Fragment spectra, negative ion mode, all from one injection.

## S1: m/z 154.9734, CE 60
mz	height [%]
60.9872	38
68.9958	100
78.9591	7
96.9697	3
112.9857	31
Reads as inorganic or metal-containing ion. Observed at 6.8 min.

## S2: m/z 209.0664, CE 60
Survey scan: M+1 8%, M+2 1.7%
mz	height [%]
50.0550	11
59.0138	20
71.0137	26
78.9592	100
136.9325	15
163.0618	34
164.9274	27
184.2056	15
The ion is C7H13O7-. Some main peaks are unassigned, so the spectrum may be mixed. Observed at 7.0 min.

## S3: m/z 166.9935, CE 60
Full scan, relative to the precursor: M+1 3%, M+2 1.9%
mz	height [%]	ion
58.9915	12
68.9958	100	CF3- (C2HF3O lost)
73.0071	17
112.9857	31
[M-H]- of C3H2F6O, probably Hexafluoro-2-propanol, OC(C(F)(F)F)C(F)(F)F. Observed at 6.8 min.
Chance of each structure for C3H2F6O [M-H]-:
Hexafluoro-2-propanol, OC(C(F)(F)F)C(F)(F)F (0.72)
not listed (0.28)

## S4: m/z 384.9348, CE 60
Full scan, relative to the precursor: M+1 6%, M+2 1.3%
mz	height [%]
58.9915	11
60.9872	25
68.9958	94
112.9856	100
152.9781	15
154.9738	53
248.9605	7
Reads as inorganic or metal-containing ion. Observed at 6.9 min.

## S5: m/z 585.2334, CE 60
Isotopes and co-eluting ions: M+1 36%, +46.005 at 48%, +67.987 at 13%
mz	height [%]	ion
68.9958	3
93.0346	11	C6H5O-
121.0295	19	C7H5O2-
122.0374	24	C7H6O2-•
149.0244	37	C8H5O3-
150.0323	100	C8H6O3-•
164.0481	3
165.0557	88	C9H9O3-
180.0430	6
195.0663	29	C10H11O4-
341.1030	4
344.1252	5
356.1265	5
359.1510	12	C20H23O6-
371.1520	6
[M-H]- of C31H38O11; a weak lead is COc1cc(C(O)C(CO)Oc2c(OC)cc(C3Oc4c(OC)cc(CCCO)cc4C3CO)cc2OC)ccc1O or something close to it. Observed at 6.9 min.
Chance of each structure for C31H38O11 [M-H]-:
COc1cc(C(O)C(CO)Oc2c(OC)cc(C3Oc4c(OC)cc(CCCO)cc4C3CO)cc2OC)ccc1O (0.28)
not listed (0.72)

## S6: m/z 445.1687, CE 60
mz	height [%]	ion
68.9958	100	CH2NaO2-
112.9857	46	C2H2NaO4-
Ion formula probably C18H30NaO11-. Another ion of the same compound would help confirm this. The spectrum may be mixed. Observed at 7.0 min.

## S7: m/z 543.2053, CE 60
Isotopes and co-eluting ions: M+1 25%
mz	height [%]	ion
68.9958	100	CH2NaO2-
78.9591	8
96.9696	6
112.9857	38	C2H2NaO4-
135.0452	5	C8H7O2-
Likely formula C23H38O13 ([M+Na-2H]-, ion C23H36NaO13-). Another ion of the same compound would help confirm this. Observed at 6.9 min.

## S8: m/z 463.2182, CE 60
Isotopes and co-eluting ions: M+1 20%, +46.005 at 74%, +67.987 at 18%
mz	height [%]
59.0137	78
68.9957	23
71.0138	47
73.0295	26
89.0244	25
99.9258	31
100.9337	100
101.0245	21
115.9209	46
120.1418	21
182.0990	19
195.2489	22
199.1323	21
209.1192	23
The ion is C21H35O11-. Some main peaks are unassigned, so the spectrum may be mixed. Observed at 7.0 min.

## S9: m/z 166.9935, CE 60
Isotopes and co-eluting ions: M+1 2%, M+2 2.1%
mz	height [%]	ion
58.9915	12
68.9958	100	CF3- (C2HF3O lost)
73.0071	19
108.0215	5
112.9856	33
[M-H]- of C3H2F6O, probably Hexafluoro-2-propanol, OC(C(F)(F)F)C(F)(F)F. Observed at 6.9 min.
Chance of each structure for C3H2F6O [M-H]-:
Hexafluoro-2-propanol, OC(C(F)(F)F)C(F)(F)F (0.72)
not listed (0.28)

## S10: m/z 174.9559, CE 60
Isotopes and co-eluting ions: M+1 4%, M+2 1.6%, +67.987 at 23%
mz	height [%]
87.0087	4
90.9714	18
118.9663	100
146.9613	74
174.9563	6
Reads as calcium adduct ion (CaC3H3O6-). Observed at 6.9 min.

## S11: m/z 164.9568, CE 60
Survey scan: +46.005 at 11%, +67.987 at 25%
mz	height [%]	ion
78.9591	100	O3P- (CH3NaO3 lost)
96.9696	48	H2O4P- (CHNaO2 lost)
[M+Na-2H]- of CH5O6P; best candidate, uncertain: dihydroxymethyl dihydrogen phosphate, O=P(O)(O)OC(O)O. Another ion of the same compound would help confirm this. Observed at 6.8 min.

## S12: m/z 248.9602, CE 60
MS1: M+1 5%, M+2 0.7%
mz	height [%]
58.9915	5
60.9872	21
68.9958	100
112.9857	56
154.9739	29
Reads as inorganic or metal-containing ion. Observed at 6.9 min.

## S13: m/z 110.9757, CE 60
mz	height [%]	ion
78.9591	8
79.9574	59
80.9652	5	HO3S- (CH2O lost)
95.9523	12
110.9758	100	precursor
[M-H]- of CH4O4S, probably Methyl bisulfate, COS(=O)(=O)O. Class: Organic sulfuric acids and derivatives. Observed at 6.9 min.
Chance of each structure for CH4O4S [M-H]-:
Methyl bisulfate, COS(=O)(=O)O (0.81)
not listed (0.19)

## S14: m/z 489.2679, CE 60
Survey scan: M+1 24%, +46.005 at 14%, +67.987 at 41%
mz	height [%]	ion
68.9958	100	CH2NaO2-
112.9857	42	C2H2NaO4-
Ion formula probably C22H42NaO10-. Another ion of the same compound would help confirm this. Observed at 6.9 min.

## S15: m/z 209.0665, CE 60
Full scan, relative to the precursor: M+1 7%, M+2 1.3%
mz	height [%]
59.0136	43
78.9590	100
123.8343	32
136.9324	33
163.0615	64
The ion is C7H13O7-. Some main peaks are unassigned, so the spectrum may be mixed. Observed at 6.8 min.

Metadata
Organism or sample type: Quercus ilex
Mass spectrometer: Thermo Q Exactive Orbitrap
Treatment: control (watered, not inoculated)
Time: day 12
Method: negative mode
Material: leaf
Run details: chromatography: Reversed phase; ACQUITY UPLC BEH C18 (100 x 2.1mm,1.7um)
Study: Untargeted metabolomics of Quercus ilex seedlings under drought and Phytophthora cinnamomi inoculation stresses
